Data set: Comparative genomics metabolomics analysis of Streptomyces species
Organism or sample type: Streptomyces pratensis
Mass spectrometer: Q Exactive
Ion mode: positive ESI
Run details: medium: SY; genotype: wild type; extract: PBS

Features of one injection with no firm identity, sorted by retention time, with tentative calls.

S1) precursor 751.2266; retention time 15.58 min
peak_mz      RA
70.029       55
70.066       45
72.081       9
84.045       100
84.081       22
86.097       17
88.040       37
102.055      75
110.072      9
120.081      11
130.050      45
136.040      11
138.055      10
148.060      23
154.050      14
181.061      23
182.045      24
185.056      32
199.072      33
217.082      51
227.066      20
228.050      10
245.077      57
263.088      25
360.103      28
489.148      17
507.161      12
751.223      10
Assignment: Likely formula C27H38N6O19 ([M+H]+, ion C27H39N6O19+). (p = 0.77).
Assigned peaks: 70.029 = C3H4NO+ | 70.066 = C4H8N+ | 72.081 = C4H10N+ | 84.045 = C4H6NO+ | 84.081 = C5H10N+ | 86.097 = C5H12N+ | 88.040 = C3H6NO2+ | 102.055 = C4H8NO2+ | 110.072 = C5H8N3+ | 120.081 = C8H10N+ | 130.050 = C5H8NO3+ | 136.040 = C7H6NO2+ | 138.055 = C7H8NO2+ | 148.060 = C5H10NO4+ | 154.050 = C7H8NO3+ | 181.061 = C8H9N2O3+ | 182.045 = C8H8NO4+ | 185.056 = C7H9N2O4+ | 199.072 = C8H11N2O4+ | 217.082 = C8H13N2O5+ | 227.066 = C9H11N2O5+ | 228.050 = C9H10NO6+ | 245.077 = C9H13N2O6+ | 263.088 = C9H15N2O7+ | 489.148 = C18H25N4O12+ | 751.223 = precursor
Possible structures for C27H38N6O19 [M+H]+ (probability): 30% NC(CCC(=O)O)C(=O)NC(CC(=O)O)C(=O)NC(CCC(=O)O)C(=O)NC(CC(=O)O)C(=O)NC(CCC(=O)O)C(=O)NC(CC(=O)O)C(=O)O | 25% NC(CC(=O)O)C(=O)NC(CCC(=O)O)C(=O)NC(CC(=O)O)C(=O)NC(CCC(=O)O)C(=O)NC(CC(=O)O)C(=O)NC(CCC(=O)O)C(=O)O | 45% not listed

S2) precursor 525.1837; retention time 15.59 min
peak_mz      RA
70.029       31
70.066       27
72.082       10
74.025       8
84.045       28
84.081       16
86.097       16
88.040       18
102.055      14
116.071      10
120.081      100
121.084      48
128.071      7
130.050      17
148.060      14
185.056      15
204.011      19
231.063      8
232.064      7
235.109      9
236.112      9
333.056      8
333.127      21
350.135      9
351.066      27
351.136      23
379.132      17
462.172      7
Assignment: By mass alone: 130.050 C5H8NO3+, 128.071 C6H10NO2+, 120.081 C8H10N+, 102.055 C4H8NO2+, 88.040 C3H6NO2+, 86.097 C5H12N+, 84.081 C5H10N+, 84.045 C4H6NO+. Often a marker: 120.081 (phenylalanine immonium), 86.097 (leucine or isoleucine immonium), 84.081 (lysine or pipecolate immonium); isomers are possible.

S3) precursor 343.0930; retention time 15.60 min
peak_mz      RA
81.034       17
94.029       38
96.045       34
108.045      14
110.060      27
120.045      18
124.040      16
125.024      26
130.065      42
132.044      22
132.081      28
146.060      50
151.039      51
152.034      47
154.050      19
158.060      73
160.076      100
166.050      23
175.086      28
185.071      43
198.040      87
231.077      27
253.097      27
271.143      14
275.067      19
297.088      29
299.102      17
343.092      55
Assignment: Likely formula C17H14N2O6 ([M+H]+, ion C17H15N2O6+). (p = 0.82).
Assigned peaks: 81.034 = C5H5O+ | 94.029 = C5H4NO+ | 96.045 = C5H6NO+ | 108.045 = C6H6NO+ | 110.060 = C6H8NO+ | 120.045 = C7H6NO+ | 124.040 = C6H6NO2+ | 125.024 = C6H5O3+ | 130.065 = C9H8N+ | 132.044 = C8H6NO+ | 132.081 = C9H10N+ | 146.060 = C9H8NO+ | 151.039 = C8H7O3+ | 152.034 = C7H6NO3+ | 154.050 = C7H8NO3+ | 158.060 = C10H8NO+ | 160.076 = C10H10NO+ | 166.050 = C8H8NO3+ | 175.086 = C10H11N2O+ | 185.071 = C11H9N2O+ | 198.040 = C8H8NO5+ | 231.077 = C12H11N2O3+ | 253.097 = C15H13N2O2+ (loss of C2H2O4) | 275.067 = C13H11N2O5+ (loss of C4H4O) | 297.088 = C16H13N2O4+ (loss of CH2O2) | 299.102 = C16H15N2O4+ (loss of CO2) | 343.092 = precursor

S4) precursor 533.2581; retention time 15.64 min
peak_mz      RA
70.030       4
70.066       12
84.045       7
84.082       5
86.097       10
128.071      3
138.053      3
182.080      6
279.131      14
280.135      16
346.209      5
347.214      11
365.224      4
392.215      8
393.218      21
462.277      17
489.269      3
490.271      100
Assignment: Best ion formula, uncertain: C24H38N4NaO8+. Another ion of the same compound would help confirm this. Some main peaks are unassigned, so the spectrum may be mixed.

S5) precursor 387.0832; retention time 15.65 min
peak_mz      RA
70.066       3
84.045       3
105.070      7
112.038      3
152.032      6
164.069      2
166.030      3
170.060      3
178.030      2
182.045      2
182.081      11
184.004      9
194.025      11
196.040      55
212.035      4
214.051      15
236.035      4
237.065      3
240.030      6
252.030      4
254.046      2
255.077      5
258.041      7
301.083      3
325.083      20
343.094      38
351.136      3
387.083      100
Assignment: Precursor loses CO2 to 343.094, C5H7NO3 to 258.041, C8H13NO5 to 184.004. By mass alone: 105.070 C8H9+.

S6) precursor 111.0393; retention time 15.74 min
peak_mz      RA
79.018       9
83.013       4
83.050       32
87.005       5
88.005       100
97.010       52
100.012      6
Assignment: Unknown.

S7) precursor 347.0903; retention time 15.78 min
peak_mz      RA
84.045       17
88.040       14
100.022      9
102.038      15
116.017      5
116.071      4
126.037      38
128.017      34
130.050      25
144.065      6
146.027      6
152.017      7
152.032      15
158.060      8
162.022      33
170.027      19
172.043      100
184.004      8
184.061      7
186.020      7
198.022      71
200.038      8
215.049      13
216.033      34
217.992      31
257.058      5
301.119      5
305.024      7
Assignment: Best ion formula, uncertain: C13H19N2O7S+. (p = 0.65).
Assigned peaks: 84.045 = C4H6NO+ | 88.040 = C3H6NO2+ | 100.022 = C4H6NS+ | 102.038 = C4H8NS+ | 116.017 = C4H6NOS+ | 116.071 = C5H10NO2+ | 126.037 = C6H8NS+ | 128.017 = C5H6NOS+ | 130.050 = C5H8NO3+ | 144.065 = C6H10NO3+ | 146.027 = C5H8NO2S+ | 152.017 = C7H6NOS+ | 158.060 = C10H8NO+ | 162.022 = C5H8NO3S+ | 170.027 = C7H8NO2S+ | 172.043 = C7H10NO2S+ | 184.061 = C8H10NO4+ | 198.022 = C8H8NO3S+ | 200.038 = C8H10NO3S+ | 215.049 = C8H11N2O3S+ | 216.033 = C8H10NO4S+

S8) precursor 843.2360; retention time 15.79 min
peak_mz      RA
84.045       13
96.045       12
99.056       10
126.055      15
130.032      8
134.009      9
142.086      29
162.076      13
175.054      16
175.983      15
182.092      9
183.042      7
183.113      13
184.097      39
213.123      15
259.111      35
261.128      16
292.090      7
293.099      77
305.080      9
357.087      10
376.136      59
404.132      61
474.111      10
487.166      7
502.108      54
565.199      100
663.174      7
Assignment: By mass alone: 162.076 C6H12NO4+, 142.086 C7H12NO2+, 126.055 C6H8NO2+, 99.056 C4H7N2O+, 96.045 C5H6NO+, 84.045 C4H6NO+.

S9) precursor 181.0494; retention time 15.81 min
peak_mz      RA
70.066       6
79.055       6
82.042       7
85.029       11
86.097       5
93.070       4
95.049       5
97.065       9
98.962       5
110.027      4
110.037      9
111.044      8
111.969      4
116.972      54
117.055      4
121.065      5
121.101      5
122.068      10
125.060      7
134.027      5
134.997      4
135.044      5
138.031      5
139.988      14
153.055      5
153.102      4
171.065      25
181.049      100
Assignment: By mass alone: 153.055 C8H9O3+, 125.060 C7H9O2+, 121.065 C8H9O+, 117.055 C5H9O3+, 111.044 C6H7O2+, 97.065 C6H9O+, 95.049 C6H7O+, 93.070 C7H9+, 85.029 C4H5O2+, 79.055 C6H7+.

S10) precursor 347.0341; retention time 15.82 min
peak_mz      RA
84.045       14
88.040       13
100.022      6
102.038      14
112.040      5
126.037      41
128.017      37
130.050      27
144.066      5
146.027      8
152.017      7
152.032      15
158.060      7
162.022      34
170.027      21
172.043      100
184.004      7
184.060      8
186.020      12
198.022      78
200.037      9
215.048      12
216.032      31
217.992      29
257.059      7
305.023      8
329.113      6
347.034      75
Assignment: Likely N,N'-Diacetyl-L-cystine, CC(=O)NC(CSSCC(NC(C)=O)C(=O)O)C(=O)O (C10H16N2O6S2, [M+Na]+). Likely class: Carboxylic acids and derivatives. Another ion of the same compound would help confirm this. (p = 0.77).
Assigned peaks: 84.045 = C4H6NO+ | 88.040 = C3H6NO2+ | 100.022 = C4H6NS+ | 102.038 = C4H8NS+ | 112.040 = C5H6NO2+ | 126.037 = C6H8NS+ | 128.017 = C5H6NOS+ | 130.050 = C5H8NO3+ | 144.066 = C6H10NO3+ | 146.027 = C5H8NO2S+ | 152.017 = C7H6NOS+ | 152.032 = C5H7NNaO3+ | 158.060 = C10H8NO+ | 162.022 = C5H8NO3S+ | 170.027 = C7H8NO2S+ | 172.043 = C7H10NO2S+ | 184.060 = C8H10NO4+ | 198.022 = C8H8NO3S+ | 200.037 = C8H10NO3S+ | 215.048 = C8H11N2O3S+ | 216.032 = C8H10NO4S+ | 217.992 = C5H9NNaO3S2+ | 257.059 = C10H13N2O4S+ (loss of H3NaO2S) | 305.023 = C8H14N2NaO5S2+ (loss of C2H2O) | 347.034 = precursor

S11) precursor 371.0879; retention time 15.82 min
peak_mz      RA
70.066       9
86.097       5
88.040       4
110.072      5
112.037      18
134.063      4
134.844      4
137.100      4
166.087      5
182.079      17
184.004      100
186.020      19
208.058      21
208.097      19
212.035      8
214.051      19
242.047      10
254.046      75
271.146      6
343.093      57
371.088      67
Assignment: Precursor loses CO to 343.093. By mass alone: 166.087 C9H12NO2+, 110.072 C5H8N3+, 86.097 C5H12N+, 70.066 C4H8N+.

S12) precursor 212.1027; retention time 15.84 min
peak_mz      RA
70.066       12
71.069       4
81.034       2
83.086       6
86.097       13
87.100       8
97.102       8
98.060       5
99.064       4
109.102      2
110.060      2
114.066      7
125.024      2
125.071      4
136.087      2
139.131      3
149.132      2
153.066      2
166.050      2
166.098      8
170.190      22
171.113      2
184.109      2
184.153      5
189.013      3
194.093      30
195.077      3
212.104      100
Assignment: Best ion formula, uncertain: C9H14N3O3+. (p = 0.81).
Assigned peaks: 70.066 = C4H8N+ | 81.034 = C5H5O+ | 83.086 = C6H11+ | 86.097 = C5H12N+ | 97.102 = C7H13+ | 98.060 = C5H8NO+ | 109.102 = C8H13+ | 110.060 = C6H8NO+ | 114.066 = C4H8N3O+ (loss of C5H6O2) | 125.024 = C6H5O3+ (loss of C3H9N3) | 125.071 = C6H9N2O+ (loss of C3H5NO2) | 136.087 = C7H10N3+ (loss of C2H4O3) | 153.066 = C7H9N2O2+ (loss of C2H5NO) | 166.050 = C8H8NO3+ (loss of CH6N2) | 166.098 = C8H12N3O+ (loss of CH2O2) | 184.109 = C8H14N3O2+ (loss of CO) | 194.093 = C9H12N3O2+ (loss of H2O) | 195.077 = C9H11N2O3+ (loss of NH3) | 212.104 = precursor

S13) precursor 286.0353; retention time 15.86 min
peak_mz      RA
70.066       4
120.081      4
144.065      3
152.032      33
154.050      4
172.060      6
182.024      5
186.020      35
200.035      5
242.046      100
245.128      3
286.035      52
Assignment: Best ion formula, uncertain: C9H13NNaO6S+. Another ion of the same compound would help confirm this. (p = 0.65).
Assigned peaks: 70.066 = C4H8N+ | 152.032 = C5H7NNaO3+ | 154.050 = C7H8NO3+ | 172.060 = C7H10NO4+ | 182.024 = C6H9NNaO2S+ | 186.020 = C5H9NNaO3S+ | 200.035 = C6H11NNaO3S+ (loss of C3H2O3) | 242.046 = C8H13NNaO4S+ (loss of CO2) | 286.035 = precursor

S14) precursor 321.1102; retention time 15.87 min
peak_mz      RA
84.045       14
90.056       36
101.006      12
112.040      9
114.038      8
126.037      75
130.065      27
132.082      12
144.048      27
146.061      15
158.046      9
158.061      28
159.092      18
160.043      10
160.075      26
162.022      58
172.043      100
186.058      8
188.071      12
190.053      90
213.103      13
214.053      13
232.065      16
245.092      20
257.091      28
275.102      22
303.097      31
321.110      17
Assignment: Likely formula C12H20N2O6S ([M+H]+, ion C12H21N2O6S+). (p = 0.79).
Assigned peaks: 84.045 = C4H6NO+ | 90.056 = C3H8NO2+ | 101.006 = C4H5OS+ | 112.040 = C5H6NO2+ | 114.038 = C5H8NS+ | 126.037 = C6H8NS+ | 130.065 = C9H8N+ | 132.082 = C9H10N+ | 144.048 = C6H10NOS+ | 146.061 = C9H8NO+ | 158.061 = C10H8NO+ | 159.092 = C10H11N2+ | 160.043 = C6H10NO2S+ | 160.075 = C10H10NO+ | 162.022 = C5H8NO3S+ | 172.043 = C7H10NO2S+ | 186.058 = C8H12NO2S+ | 188.071 = C11H10NO2+ | 190.053 = C7H12NO3S+ | 214.053 = C9H12NO3S+ | 232.065 = C9H14NO4S+ (loss of C3H7NO2) | 321.110 = precursor

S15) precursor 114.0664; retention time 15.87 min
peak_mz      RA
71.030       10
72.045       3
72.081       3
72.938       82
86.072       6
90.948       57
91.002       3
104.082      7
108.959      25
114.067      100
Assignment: Best ion formula, uncertain: C4H8N3O+. May be an in-source fragment. Some main peaks are unassigned, so the spectrum may be mixed.

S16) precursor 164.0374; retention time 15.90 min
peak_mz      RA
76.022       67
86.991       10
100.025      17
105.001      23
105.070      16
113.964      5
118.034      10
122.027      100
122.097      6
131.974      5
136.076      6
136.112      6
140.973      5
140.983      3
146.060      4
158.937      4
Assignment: Tentatively N-acetyl-l-cysteine, CC(=O)NC(CS)C(=O)O (C5H9NO3S, [M+H]+). The call may need more than this one scan. (p = 0.60).
Assigned peaks: 76.022 = C2H6NS+ (loss of C3H4O3) | 86.991 = C3H3OS+ (loss of C2H7NO2) | 105.001 = C3H5O2S+ (loss of C2H5NO) | 122.027 = C3H8NO2S+ (loss of C2H2O)
Possible structures for C5H9NO3S [M+H]+ (probability): 60% N-acetyl-l-cysteine, CC(=O)NC(CS)C(=O)O | 40% not listed

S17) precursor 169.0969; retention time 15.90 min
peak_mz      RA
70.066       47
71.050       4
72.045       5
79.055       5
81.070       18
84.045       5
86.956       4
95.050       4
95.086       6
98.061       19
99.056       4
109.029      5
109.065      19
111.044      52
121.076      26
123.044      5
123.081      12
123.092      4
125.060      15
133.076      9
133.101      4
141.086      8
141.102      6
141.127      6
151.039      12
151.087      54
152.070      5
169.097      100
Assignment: Tentatively Cyclo(-Ala-Pro), CC1N=C(O)C2CCCN2C1=O (C8H12N2O2, [M+H]+). (p = 0.60).
Assigned peaks: 70.066 = C4H8N+ (loss of C4H5NO2) | 71.050 = C4H7O+ (loss of C4H6N2O) | 72.045 = C3H6NO+ (loss of C5H7NO) | 79.055 = C6H7+ (loss of C2H6N2O2) | 81.070 = C6H9+ (loss of C2H4N2O2) | 84.045 = C4H6NO+ (loss of C4H7NO) | 95.050 = C6H7O+ (loss of C2H6N2O) | 95.086 = C7H11+ (loss of CH2N2O2) | 98.061 = C5H8NO+ (loss of C3H5NO) | 99.056 = C4H7N2O+ (loss of C4H6O) | 109.029 = C6H5O2+ (loss of C2H8N2) | 109.065 = C7H9O+ (loss of CH4N2O) | 111.044 = C6H7O2+ (loss of C2H6N2) | 121.076 = C7H9N2+ (loss of CH4O2) | 123.044 = C7H7O2+ (loss of CH6N2) | 123.092 = C7H11N2+ (loss of CH2O2) | 125.060 = C7H9O2+ (loss of CH4N2) | 133.076 = C8H9N2+ (loss of 2 H2O) | 141.102 = C7H13N2O+ (loss of CO) | 151.087 = C8H11N2O+ (loss of H2O) | 152.070 = C8H10NO2+ (loss of NH3) | 169.097 = precursor
Possible structures for C8H12N2O2 [M+H]+ (probability): 60% Cyclo(-Ala-Pro), CC1N=C(O)C2CCCN2C1=O | 40% not listed

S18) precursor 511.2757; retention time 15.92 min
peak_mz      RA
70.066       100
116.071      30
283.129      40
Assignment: Likely formula C24H38N4O8 ([M+H]+, ion C24H39N4O8+). A better scan would help confirm this. (p = 0.85).
Assigned peaks: 70.066 = C4H8N+ | 116.071 = C5H10NO2+ | 283.129 = C13H19N2O5+

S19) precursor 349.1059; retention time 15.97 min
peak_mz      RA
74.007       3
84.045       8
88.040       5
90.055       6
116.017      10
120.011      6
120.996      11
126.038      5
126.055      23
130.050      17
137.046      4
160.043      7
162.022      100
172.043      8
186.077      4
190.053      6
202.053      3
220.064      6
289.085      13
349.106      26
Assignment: Ranked ion formulas (unconfirmed): C13H21N2O7S+, score 0.30. Precursor loses C2H4O2 to 289.085. By mass alone: 130.050 C5H8NO3+, 126.055 C6H8NO2+, 90.055 C3H8NO2+, 84.045 C4H6NO+.
